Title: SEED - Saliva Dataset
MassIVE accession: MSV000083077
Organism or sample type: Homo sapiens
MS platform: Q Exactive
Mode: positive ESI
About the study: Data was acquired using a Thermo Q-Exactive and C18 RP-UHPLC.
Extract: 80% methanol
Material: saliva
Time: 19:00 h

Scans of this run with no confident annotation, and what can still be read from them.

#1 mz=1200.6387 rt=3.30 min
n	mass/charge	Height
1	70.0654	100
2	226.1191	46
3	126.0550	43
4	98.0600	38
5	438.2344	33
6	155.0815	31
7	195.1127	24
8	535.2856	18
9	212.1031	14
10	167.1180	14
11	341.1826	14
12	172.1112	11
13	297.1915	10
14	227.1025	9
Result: Fragment formulas: 226.1191 C10H16N3O3+, 70.0654 C4H8N+. Best ion formula, uncertain: C59H86N13O14+.

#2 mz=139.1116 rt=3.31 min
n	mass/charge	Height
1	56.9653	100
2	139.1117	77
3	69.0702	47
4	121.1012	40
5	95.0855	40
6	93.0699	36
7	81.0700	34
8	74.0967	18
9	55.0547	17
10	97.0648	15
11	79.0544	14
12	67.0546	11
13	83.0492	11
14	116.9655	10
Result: Mass differences fit H2O to 121.1012, C3H6 to 97.0648, C2H6O to 93.0699, C4H8 to 83.0492. Main product ions: 121.1012 C9H13+, 95.0855 C7H11+, 93.0699 C7H9+, 69.0702 C5H9+. Composition C9H15O+; not identified further.
Candidates, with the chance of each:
  Trans,cis-2,6-Nonadienal, CCC=CCCC=CC=O as [M+H]+: 0.10
  4-Hydroxynonenal, CCCCCC(O)C=CC=O as [M+H-H2O]+: 0.05
  2-prop-2-enylcyclohexan-1-one, C=CCC1CCCCC1=O as [M+H]+: 0.03
  not listed: 0.82

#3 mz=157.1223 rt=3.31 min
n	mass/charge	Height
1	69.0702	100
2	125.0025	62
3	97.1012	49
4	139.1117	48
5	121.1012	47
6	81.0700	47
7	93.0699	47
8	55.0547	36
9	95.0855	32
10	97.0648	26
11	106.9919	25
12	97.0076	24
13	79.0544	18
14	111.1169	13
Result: Mass differences fit H2O to 139.1117, 2 H2O to 121.1012, CH2O2 to 111.1169, C2H4O2 to 97.1012. Fragments: 97.1012 C7H13+, 69.0702 C5H9+. [M+H]+ of C9H16O2; a weak lead is Delta-nonalactone, CCCCC1CCCC(=O)O1 or something close to it. Likely class: Lactones.
Candidates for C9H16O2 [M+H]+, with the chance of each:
  Delta-nonalactone, CCCCC1CCCC(=O)O1: 0.28
  -Nonanolactone, CCCCCC1CCC(=O)O1: 0.14
  3-Methyl-4-octanolide, CCCCC1OC(=O)CC1C: 0.05
  4-Hydroxynonenal, CCCCCC(O)C=CC=O: 0.03
  not listed: 0.50

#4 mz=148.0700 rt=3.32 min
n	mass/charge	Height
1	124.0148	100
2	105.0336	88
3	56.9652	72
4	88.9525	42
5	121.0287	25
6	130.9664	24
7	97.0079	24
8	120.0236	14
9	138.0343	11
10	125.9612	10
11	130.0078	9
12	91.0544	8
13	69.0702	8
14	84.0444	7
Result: No formula scored well. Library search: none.

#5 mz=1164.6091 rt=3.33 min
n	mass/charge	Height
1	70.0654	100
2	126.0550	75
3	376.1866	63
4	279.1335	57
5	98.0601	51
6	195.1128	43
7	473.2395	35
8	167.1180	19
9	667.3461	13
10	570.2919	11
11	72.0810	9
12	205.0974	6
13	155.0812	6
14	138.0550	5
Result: By mass alone: 167.1180 C9H15N2O+, 126.0550 C6H8NO2+, 98.0601 C5H8NO+, 72.0810 C4H10N+, 70.0654 C4H8N+. No formula scored well. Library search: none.

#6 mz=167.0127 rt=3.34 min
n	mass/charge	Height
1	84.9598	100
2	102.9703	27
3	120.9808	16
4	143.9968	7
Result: Likely inorganic or metal-containing ion.

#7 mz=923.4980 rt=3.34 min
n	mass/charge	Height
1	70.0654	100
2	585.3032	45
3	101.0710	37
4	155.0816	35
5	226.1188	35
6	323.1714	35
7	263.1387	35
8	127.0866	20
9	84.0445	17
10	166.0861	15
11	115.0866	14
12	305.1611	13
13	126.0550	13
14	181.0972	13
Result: Main product ions: 101.0710 C4H9N2O+, 70.0654 C4H8N+. C45H67N10O11+; most likely C45H66N10O11 as [M+H]+. No structure assigned. Likely class: Polypeptides.

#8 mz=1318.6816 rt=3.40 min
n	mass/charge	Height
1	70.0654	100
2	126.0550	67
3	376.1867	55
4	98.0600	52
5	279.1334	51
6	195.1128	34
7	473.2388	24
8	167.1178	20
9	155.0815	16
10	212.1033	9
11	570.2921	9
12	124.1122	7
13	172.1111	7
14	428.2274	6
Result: By mass alone: 155.0815 C7H11N2O2+, 126.0550 C6H8NO2+, 124.1122 C8H14N+, 98.0600 C5H8NO+, 70.0654 C4H8N+. No formula scored well. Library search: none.

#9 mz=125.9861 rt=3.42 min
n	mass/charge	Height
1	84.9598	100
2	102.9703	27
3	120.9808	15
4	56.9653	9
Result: Likely calcium adduct ion: CaC3H4NO2+.

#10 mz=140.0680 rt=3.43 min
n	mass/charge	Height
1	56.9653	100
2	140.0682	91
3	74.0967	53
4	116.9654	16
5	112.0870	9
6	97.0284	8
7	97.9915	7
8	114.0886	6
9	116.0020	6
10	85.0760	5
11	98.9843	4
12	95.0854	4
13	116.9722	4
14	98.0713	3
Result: Best ion formula, uncertain: C5H11NNaO2+. This spectrum alone may not be enough to confirm it. Much of the strong signal is not assigned to this ion.

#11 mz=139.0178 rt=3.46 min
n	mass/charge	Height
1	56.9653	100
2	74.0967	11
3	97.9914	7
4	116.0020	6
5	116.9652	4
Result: Likely inorganic or metal-containing ion.

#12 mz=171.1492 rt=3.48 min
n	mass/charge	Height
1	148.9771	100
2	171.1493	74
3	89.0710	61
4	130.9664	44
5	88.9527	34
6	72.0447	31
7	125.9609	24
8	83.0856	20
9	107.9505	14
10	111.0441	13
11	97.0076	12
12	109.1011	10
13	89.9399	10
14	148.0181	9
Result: Best ion formula, uncertain: C9H19N2O+. Much of the strong signal is not assigned to this ion.

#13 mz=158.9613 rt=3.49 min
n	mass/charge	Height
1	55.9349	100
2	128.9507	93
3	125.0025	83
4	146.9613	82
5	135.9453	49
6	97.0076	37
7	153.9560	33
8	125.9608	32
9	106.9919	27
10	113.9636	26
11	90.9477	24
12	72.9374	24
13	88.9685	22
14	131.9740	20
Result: Likely inorganic or metal-containing ion.

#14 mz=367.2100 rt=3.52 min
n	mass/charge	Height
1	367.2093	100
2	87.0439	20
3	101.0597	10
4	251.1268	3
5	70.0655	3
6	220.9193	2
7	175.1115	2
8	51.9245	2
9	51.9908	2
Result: By mass alone: 101.0597 C5H9O2+, 87.0439 C4H7O2+, 70.0655 C4H8N+. No formula scored well. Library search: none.

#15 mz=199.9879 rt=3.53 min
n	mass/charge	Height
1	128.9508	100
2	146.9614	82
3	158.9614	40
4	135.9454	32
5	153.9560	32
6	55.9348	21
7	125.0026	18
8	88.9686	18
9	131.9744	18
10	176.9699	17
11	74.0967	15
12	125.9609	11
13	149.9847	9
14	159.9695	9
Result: Likely inorganic or metal-containing ion.
